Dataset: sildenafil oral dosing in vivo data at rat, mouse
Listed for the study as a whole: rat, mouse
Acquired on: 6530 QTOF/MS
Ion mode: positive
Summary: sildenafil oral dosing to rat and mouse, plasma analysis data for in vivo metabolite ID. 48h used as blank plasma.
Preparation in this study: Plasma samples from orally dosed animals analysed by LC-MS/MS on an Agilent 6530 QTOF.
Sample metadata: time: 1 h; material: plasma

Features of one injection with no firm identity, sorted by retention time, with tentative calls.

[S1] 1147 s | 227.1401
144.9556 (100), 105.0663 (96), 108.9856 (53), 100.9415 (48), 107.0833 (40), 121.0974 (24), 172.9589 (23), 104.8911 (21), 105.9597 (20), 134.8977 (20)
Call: By mass alone: 121.0974 C4H13N2O2+, 105.0663 C3H9N2O2+.

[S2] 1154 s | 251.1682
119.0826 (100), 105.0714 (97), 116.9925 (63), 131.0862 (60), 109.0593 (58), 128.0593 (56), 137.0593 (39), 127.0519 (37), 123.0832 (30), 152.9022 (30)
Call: No annotation.

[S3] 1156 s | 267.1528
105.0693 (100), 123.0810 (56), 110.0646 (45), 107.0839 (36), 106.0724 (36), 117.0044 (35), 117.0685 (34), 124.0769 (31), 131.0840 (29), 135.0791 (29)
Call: Unassigned.

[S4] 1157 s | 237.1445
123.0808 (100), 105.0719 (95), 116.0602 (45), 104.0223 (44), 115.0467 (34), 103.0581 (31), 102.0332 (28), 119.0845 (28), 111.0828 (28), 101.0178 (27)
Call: No confident match or formula.

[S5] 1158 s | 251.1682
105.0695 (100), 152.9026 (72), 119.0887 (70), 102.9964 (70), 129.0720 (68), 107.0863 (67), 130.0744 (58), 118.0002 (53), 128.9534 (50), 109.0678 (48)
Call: Unassigned.

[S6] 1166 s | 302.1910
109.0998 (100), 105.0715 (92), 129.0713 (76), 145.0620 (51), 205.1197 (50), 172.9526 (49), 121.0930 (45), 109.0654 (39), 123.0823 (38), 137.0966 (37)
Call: By mass alone: 137.0966 C9H13O+.

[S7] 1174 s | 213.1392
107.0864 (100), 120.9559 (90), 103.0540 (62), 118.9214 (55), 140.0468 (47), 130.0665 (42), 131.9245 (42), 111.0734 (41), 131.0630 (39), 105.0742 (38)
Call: Tentative composition C14H17N2+. Much of the strong signal is not assigned to this ion.

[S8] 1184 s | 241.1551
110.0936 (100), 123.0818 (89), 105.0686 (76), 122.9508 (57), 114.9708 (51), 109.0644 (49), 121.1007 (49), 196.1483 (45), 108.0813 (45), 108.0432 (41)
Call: Tentative composition C12H21N2O3+. Much of the strong signal is not assigned to this ion.
